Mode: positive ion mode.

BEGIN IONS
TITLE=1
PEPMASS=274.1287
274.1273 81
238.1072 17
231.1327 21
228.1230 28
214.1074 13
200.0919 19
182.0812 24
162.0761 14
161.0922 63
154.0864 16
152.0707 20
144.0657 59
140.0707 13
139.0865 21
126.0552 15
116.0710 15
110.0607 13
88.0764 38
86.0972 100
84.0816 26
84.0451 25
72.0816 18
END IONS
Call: Precursor loses 2 H2O to 238.1072, CH2O2 to 228.1230, C2H4O2 to 214.1074. Fragments with one fitting formula: 144.0657 C6H10NO3+, 126.0552 C6H8NO2+, 116.0710 C5H10NO2+, 110.0607 C6H8NO+, 88.0764 C4H10NO+, 86.0972 C5H12N+, 84.0816 C5H10N+, 84.0451 C4H6NO+, 72.0816 C4H10N+. Commonly read as 86.0972 (leucine or isoleucine immonium), 84.0816 (lysine or pipecolate immonium), 84.0451 (glutamate or glutamine fragment), though other structures fit. No confident formula. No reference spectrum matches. Eluted at 160 s.

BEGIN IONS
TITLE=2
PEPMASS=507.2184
507.2195 100 C21H35N2O12+ (precursor)
361.1606 29 C15H25N2O8+
347.1446 9 C14H23N2O8+
328.1279 3
293.1142 4
269.1132 7 C12H17N2O5+
213.0873 3 C9H13N2O4+
152.0711 3 C8H10NO2+
144.0655 2 C6H10NO3+
138.0549 5 C7H8NO2+
134.0603 3 C8H8NO+
128.0712 3 C6H10NO2+
126.0553 8 C6H8NO2+
116.0711 2 C5H10NO2+
111.0446 3 C6H7O2+
110.0605 4 C6H8NO+
98.0607 3 C5H8NO+
85.0293 3 C4H5O2+
84.0451 4 C4H6NO+
83.0501 3 C5H7O+
72.0817 4 C4H10N+
70.0659 2 C4H8N+
END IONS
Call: Tentative composition C21H35N2O12+. Estimated probability 0.88. Eluted at 146 s.

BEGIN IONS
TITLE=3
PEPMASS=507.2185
507.2198 100 C21H35N2O12+ (precursor)
362.1641 3
361.1600 44
347.1447 13 C14H23N2O8+
328.1252 3 C11H22NO10+
293.1142 4
269.1135 9 C12H17N2O5+
168.0659 3 C8H10NO3+
152.0708 2 C8H10NO2+
138.0554 4 C7H8NO2+
128.0710 4 C6H10NO2+
126.0550 7 C6H8NO2+
111.0445 3 C6H7O2+
110.0606 4 C6H8NO+
98.0605 3 C5H8NO+
97.0288 4 C5H5O2+
86.0607 2 C4H8NO+
85.0291 6 C4H5O2+
84.0451 5 C4H6NO+
71.0499 3 C4H7O+
70.0659 3 C4H8N+
69.0343 2 C4H5O+
END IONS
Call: Tentative composition C21H35N2O12+. Estimated probability 0.88. Eluted at 115 s.

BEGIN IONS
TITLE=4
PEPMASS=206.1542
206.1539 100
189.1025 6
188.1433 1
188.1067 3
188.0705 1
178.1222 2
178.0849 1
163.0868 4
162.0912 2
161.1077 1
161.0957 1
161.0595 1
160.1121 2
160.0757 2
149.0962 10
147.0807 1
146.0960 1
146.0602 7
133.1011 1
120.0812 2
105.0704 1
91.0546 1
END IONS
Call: Ion C13H20NO+, likely [M+H]+ of C13H19NO; structure open. Eluted at 178 s.

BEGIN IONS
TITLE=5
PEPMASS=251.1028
251.1029 100 C12H15N2O4+ (precursor)
234.1123 22
234.0782 4
233.1288 12
233.0923 22 C12H13N2O3+ (H2O lost)
232.1339 4
207.1122 5
206.1180 4
205.0978 5 C11H13N2O2+ (CH2O2 lost)
192.1024 4 C11H14NO2+ (CHNO2 lost)
190.0860 4 C11H12NO2+ (CH3NO2 lost)
189.1017 4
158.0820 5 C7H12NO3+ (C5H3NO lost)
146.0601 7 C9H8NO+
138.0549 4 C7H8NO2+
126.0550 4 C6H8NO2+
124.0761 4 C7H10NO+
123.0807 16
101.0602 13 C5H9O2+
98.0605 4 C5H8NO+
86.0971 5
72.0815 4 C4H10N+
END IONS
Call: Composition C12H15N2O4+; not identified further. Estimated probability 0.94. Eluted at 155 s.

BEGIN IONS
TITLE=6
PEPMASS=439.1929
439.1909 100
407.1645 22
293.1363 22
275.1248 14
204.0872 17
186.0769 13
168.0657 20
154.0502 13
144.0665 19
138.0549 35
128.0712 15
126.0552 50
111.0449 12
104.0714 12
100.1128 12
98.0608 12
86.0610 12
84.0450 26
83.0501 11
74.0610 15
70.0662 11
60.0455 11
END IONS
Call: Precursor loses C6H10O4 to 293.1363. Fragments with one fitting formula: 154.0502 C7H8NO3+, 144.0665 C6H10NO3+, 128.0712 C6H10NO2+, 126.0552 C6H8NO2+, 111.0449 C6H7O2+, 104.0714 C4H10NO2+, 100.1128 C6H14N+, 98.0608 C5H8NO+, 84.0450 C4H6NO+, 83.0501 C5H7O+. Commonly read as 84.0450 (glutamate or glutamine fragment), though other structures fit. No confident formula. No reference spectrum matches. Eluted at 118 s.

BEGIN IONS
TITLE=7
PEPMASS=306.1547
289.1174 100
288.1416 21
261.1235 20
130.0866 41 C6H12NO2+
126.0552 25 C6H8NO2+
124.0761 22 C7H10NO+
116.0708 31 C5H10NO2+
111.0806 27 C7H11O+
111.0444 26 C6H7O2+
110.0607 32 C6H8NO+
102.0556 23 C4H8NO2+
99.0447 31 C5H7O2+
98.0607 34 C5H8NO+
95.0499 20 C6H7O+
88.0763 24 C4H10NO+
87.0448 29 C4H7O2+
85.0293 28 C4H5O2+
84.0453 29 C4H6NO+
83.0500 26 C5H7O+
74.0608 24 C3H8NO+
60.0452 30 C2H6NO+
58.0660 23 C3H8N+
END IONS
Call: Composition C13H24NO7+; not identified further. Estimated probability 0.98. Eluted at 141 s.

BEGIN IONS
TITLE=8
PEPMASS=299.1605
299.1609 100 C14H23N2O5+ (precursor)
284.1374 11 C13H20N2O5+•
282.1346 5 C14H20NO5+ (NH3 lost)
281.1931 4
281.1458 5
281.1161 7
280.1902 10
255.0972 19
253.1542 8
253.1189 7 C12H17N2O4+ (C2H6O lost)
240.1593 17 C13H22NO3+ (CHNO2 lost)
226.1439 10 C12H20NO3+ (C2H3NO2 lost)
186.1125 16 C9H16NO3+
179.1181 22 C10H15N2O+
168.1020 9 C9H14NO2+
162.0910 5 C10H12NO+
156.1019 14 C8H14NO2+
137.0961 4 C9H13O+
126.0553 11 C6H8NO2+
124.0759 6 C7H10NO+
80.0503 5 C5H6N+
70.0660 13 C4H8N+
END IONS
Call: Ion C14H23N2O5+, likely [M+H]+ of C14H22N2O5; structure open. Estimated probability 0.85. Eluted at 168 s.

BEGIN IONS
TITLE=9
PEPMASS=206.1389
206.1384 100 C9H20NO4+ (precursor)
183.0073 20
174.1126 21 C8H16NO3+ (CH4O lost)
156.0655 35
144.9865 27
143.0703 14 C7H11O3+ (C2H9NO lost)
132.1021 62 C6H14NO2+ (C3H6O2 lost)
126.0552 18 C6H8NO2+ (C3H12O2 lost)
118.0866 41 C5H12NO2+ (C4H8O2 lost)
115.0393 32
114.0554 37
113.0601 34 C6H9O2+ (C3H11NO2 lost)
111.0445 30 C6H7O2+ (C3H13NO2 lost)
107.0132 19
99.0446 17 C5H7O2+
98.0606 19 C5H8NO+
97.0290 14 C5H5O2+
88.0764 86 C4H10NO+
86.0971 17 C5H12N+
83.0499 19 C5H7O+
75.0448 17 C3H7O2+
74.0609 39 C3H8NO+
END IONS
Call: Ion C9H20NO4+, likely [M+H]+ of C9H19NO4; structure open. Estimated probability 0.72. Eluted at 113 s.

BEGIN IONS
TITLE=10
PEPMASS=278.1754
278.1757 100 C16H24NO3+ (precursor)
261.1239 17
261.0878 5
260.1325 6
259.1078 6
246.1347 5
243.1137 3
233.1289 5
232.1163 5
231.1132 7
176.0926 3
163.0867 10
149.0236 12 C8H5O3+
136.0759 26 C8H10NO+
136.0623 4
126.0916 7 C7H12NO+
116.0710 27 C5H10NO2+
111.0446 3 C6H7O2+
99.0447 3 C5H7O2+
84.0452 3 C4H6NO+
83.0500 3 C5H7O+
70.0660 8 C4H8N+
END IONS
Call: Ion C16H24NO3+, likely [M+H]+ of C16H23NO3; structure open. Estimated probability 0.73. Eluted at 160 s.

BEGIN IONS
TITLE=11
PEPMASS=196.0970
179.0699 6 C10H11O3+ (NH3 lost)
151.0964 3
137.0597 11 C8H9O2+ (C2H5NO lost)
136.0757 25 C8H10NO+ (C2H4O2 lost)
133.0860 21
119.0494 3
107.0707 6 C4H11O3+ (C6H3N lost)
90.0636 8
89.0603 100 C4H9O2+
END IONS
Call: [M+H]+ of C10H13NO3; best candidate, uncertain: Tyrosine methyl ester, COC(=O)C(N)Cc1ccc(O)cc1. Estimated probability 0.59. Eluted at 158 s.
Ranked candidates for C10H13NO3 [M+H]+: Tyrosine methyl ester, COC(=O)C(N)Cc1ccc(O)cc1 (0.59) | other (0.41)

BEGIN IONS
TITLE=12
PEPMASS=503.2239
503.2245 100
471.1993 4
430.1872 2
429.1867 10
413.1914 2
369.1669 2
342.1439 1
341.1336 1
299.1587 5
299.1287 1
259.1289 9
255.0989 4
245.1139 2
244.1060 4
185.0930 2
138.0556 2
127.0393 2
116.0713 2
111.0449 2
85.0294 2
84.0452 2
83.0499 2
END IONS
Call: Precursor loses CH4O to 471.1993. Candidate ion formulas, none certain: C22H35N2O11+ (score 0.55, explains 92%). Under C22H35N2O11+: assigned ions: 471.1993 C21H31N2O10+, 429.1867 C19H29N2O9+, 369.1669 C17H25N2O7+, 259.1289 C11H19N2O5+, 255.0989 C11H15N2O5+, 245.1139 C10H17N2O5+, 185.0930 C8H13N2O3+, 138.0556 C7H8NO2+, 127.0393 C6H7O3+, 116.0713 C5H10NO2+, 111.0449 C6H7O2+, 85.0294 C4H5O2+, 84.0452 C4H6NO+, 83.0499 C5H7O+. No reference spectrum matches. Eluted at 128 s.

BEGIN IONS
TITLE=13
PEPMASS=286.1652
286.1665 100 C14H24NO5+ (precursor)
268.1557 8 C14H22NO4+ (H2O lost)
226.1434 79
212.1280 30 C11H18NO3+ (C3H6O2 lost)
173.0927 7
166.0862 8 C9H12NO2+
152.0708 7 C8H10NO2+
142.0863 6 C7H12NO2+
128.0708 9 C6H10NO2+
116.0709 8 C5H10NO2+
112.0761 8 C6H10NO+
111.0446 7 C6H7O2+
110.0605 7 C6H8NO+
97.0291 6 C5H5O2+
88.0762 7 C4H10NO+
84.0814 6 C5H10N+
84.0451 8 C4H6NO+
83.0501 10 C5H7O+
82.0659 6 C5H8N+
72.0816 12 C4H10N+
70.0660 29 C4H8N+
69.0342 6 C4H5O+
END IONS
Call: Composition C14H24NO5+; not identified further. Estimated probability 0.99. Eluted at 145 s.

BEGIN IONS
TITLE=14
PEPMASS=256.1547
256.1551 100 C13H22NO4+ (precursor)
238.1432 20
238.1045 5
196.0968 4 C10H14NO3+ (C3H8O lost)
159.0654 18 C7H11O4+ (C6H11N lost)
158.0813 8 C7H12NO3+ (C6H10O lost)
156.1022 8 C8H14NO2+
152.0708 4 C8H10NO2+
150.0914 4 C9H12NO+
128.0709 5 C6H10NO2+
124.0759 5 C7H10NO+
119.0341 10 C4H7O4+
111.0806 5 C7H11O+
111.0446 4 C6H7O2+
110.0604 5 C6H8NO+
101.0238 5 C4H5O3+
93.0707 4 C7H9+
84.0815 6 C5H10N+
83.0501 7 C5H7O+
72.0815 4 C4H10N+
70.0659 7 C4H8N+
69.0343 4 C4H5O+
END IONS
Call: Tentative composition C13H22NO4+. Estimated probability 0.84. Eluted at 152 s.

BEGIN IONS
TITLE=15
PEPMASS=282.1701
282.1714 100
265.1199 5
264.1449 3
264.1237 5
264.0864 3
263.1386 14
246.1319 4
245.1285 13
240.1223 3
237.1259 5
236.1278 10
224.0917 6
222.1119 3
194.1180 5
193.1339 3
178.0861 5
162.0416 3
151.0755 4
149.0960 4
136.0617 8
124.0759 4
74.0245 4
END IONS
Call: Tentative composition C15H24NO4+. Eluted at 177 s.

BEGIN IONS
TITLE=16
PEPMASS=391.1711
391.1702 100 C16H27N2O9+ (precursor)
347.1432 11
332.1202 5
283.0914 7
235.1076 7
194.0815 10 C10H12NO3+
170.0811 10 C8H12NO3+
168.0654 6 C8H10NO3+
167.0338 6 C8H7O4+
160.0970 37 C7H14NO3+
152.0704 6 C8H10NO2+
149.0234 49 C8H5O3+
138.0549 12 C7H8NO2+
128.0703 10 C6H10NO2+
126.0553 17 C6H8NO2+
111.0446 9 C6H7O2+
110.0606 9 C6H8NO+
100.1124 6 C6H14N+
86.0970 14 C5H12N+
84.0452 9 C4H6NO+
82.0657 5 C5H8N+
71.0863 5 C5H11+
END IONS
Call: Tentative composition C16H27N2O9+. This scan alone may not settle the call. Estimated probability 0.73. Eluted at 116 s.

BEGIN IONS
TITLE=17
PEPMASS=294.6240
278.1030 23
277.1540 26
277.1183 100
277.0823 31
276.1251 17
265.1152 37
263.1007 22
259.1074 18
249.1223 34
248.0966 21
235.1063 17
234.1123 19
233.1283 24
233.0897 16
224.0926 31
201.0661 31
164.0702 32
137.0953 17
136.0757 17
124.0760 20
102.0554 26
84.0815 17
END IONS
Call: Fragments with one fitting formula: 84.0815 C5H10N+. Commonly read as 84.0815 (lysine or pipecolate immonium), though other structures fit. No confident formula. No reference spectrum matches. Eluted at 162 s.

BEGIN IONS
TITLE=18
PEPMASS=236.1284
236.1299 100 C13H18NO3+ (precursor)
219.1128 10
219.0793 3
218.1522 2
218.1176 7 C13H16NO2+ (H2O lost)
218.0834 4
217.0976 4
192.1012 3
191.1181 4
190.1222 3
190.0864 3 C11H12NO2+ (C2H6O lost)
176.1084 3 C11H14NO+ (C2H4O2 lost)
164.0706 15 C9H10NO2+ (C4H8O lost)
162.0912 3 C10H12NO+ (C3H6O2 lost)
160.0756 2 C10H10NO+ (C3H8O2 lost)
146.0601 14 C9H8NO+ (C4H10O2 lost)
138.0552 4 C7H8NO2+ (C6H10O lost)
126.0551 6 C6H8NO2+
120.0811 6 C8H10N+
115.0757 7 C6H11O2+
96.0449 2 C5H6NO+
74.0246 3 C2H4NO2+
END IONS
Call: Ion C13H18NO3+, likely [M+H]+ of C13H17NO3; structure open. Estimated probability 0.87. Eluted at 162 s.

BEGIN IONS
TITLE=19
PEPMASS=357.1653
357.1677 100 C16H25N2O7+ (precursor)
342.1430 4 C15H22N2O7+•
339.1585 5
339.1190 4
311.1238 11 C14H19N2O6+ (C2H6O lost)
310.1159 13 C14H18N2O6+•
297.1444 10 C14H21N2O5+ (C2H4O2 lost)
294.0984 3 C14H16NO6+ (C2H9NO lost)
283.1292 12 C13H19N2O5+ (C3H6O2 lost)
282.1209 8 C13H18N2O5+•
251.1026 5 C12H15N2O4+
196.0975 3 C10H14NO3+
184.1093 5
152.0712 3 C8H10NO2+
138.0550 5 C7H8NO2+
110.0606 4 C6H8NO+
98.0608 3 C5H8NO+
86.0972 8 C5H12N+
84.0815 4 C5H10N+
83.0498 4 C5H7O+
72.0816 3 C4H10N+
70.0660 12 C4H8N+
END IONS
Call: Tentative composition C16H25N2O7+. Estimated probability 0.80. Eluted at 166 s.

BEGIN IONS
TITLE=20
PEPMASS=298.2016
298.2007 100 C16H28NO4+ (precursor)
284.1363 10
281.1478 9
281.1175 9
280.1901 40
280.1560 8
280.1209 9
255.0972 15
227.1387 8
186.1125 64 C9H16NO3+
169.0967 9
168.1020 33 C9H14NO2+
141.1023 15
137.0964 10 C9H13O+
130.0864 11 C6H12NO2+
126.0552 38 C6H8NO2+
111.0444 8 C6H7O2+
95.0862 7 C7H11+
88.0400 14 C3H6NO2+
83.0864 14 C6H11+
80.0502 8 C5H6N+
70.0660 23 C4H8N+
END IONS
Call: Ion C16H28NO4+, likely [M+H]+ of C16H27NO4; structure open. Estimated probability 0.77. Eluted at 167 s.

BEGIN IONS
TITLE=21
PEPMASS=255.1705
255.1721 100 C13H23N2O3+ (precursor)
238.1429 3
238.1049 2
237.1235 4
237.0894 1
210.1103 2
196.1337 2 C11H18NO2+ (C2H5NO lost)
195.1133 2 C10H15N2O2+ (C3H8O lost)
194.1169 2
192.1033 2 C11H14NO2+ (C2H9NO lost)
154.0863 2 C8H12NO2+
152.0713 2 C8H10NO2+
136.0762 2 C8H10NO+
128.0711 2 C6H10NO2+
124.0760 2 C7H10NO+
111.0452 1 C6H7O2+
110.0608 2 C6H8NO+
98.0611 2 C5H8NO+
84.0815 3 C5H10N+
83.0501 2 C5H7O+
70.0660 2 C4H8N+
58.0661 7 C3H8N+
END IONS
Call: Tentative composition C13H23N2O3+. Estimated probability 0.84. Eluted at 164 s.

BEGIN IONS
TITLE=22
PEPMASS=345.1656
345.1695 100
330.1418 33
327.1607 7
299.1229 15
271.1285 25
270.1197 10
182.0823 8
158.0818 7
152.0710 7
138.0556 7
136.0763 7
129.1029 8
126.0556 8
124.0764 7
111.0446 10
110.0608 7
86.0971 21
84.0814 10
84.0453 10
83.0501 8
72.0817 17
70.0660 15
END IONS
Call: Fragments with one fitting formula: 158.0818 C7H12NO3+, 152.0710 C8H10NO2+, 138.0556 C7H8NO2+, 136.0763 C8H10NO+, 129.1029 C6H13N2O+, 126.0556 C6H8NO2+, 124.0764 C7H10NO+, 111.0446 C6H7O2+, 110.0608 C6H8NO+, 86.0971 C5H12N+, 84.0814 C5H10N+, 84.0453 C4H6NO+, 72.0817 C4H10N+, 70.0660 C4H8N+. Commonly read as 136.0763 (tyrosine immonium), 86.0971 (leucine or isoleucine immonium), 84.0814 (lysine or pipecolate immonium), though other structures fit. No confident formula. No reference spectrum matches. Eluted at 156 s.

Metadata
Source given for the study: environmental samples
Method: laboratory 12
Material: algae extract 15% in marine DOM
Extract: PPL solid-phase extraction
Title: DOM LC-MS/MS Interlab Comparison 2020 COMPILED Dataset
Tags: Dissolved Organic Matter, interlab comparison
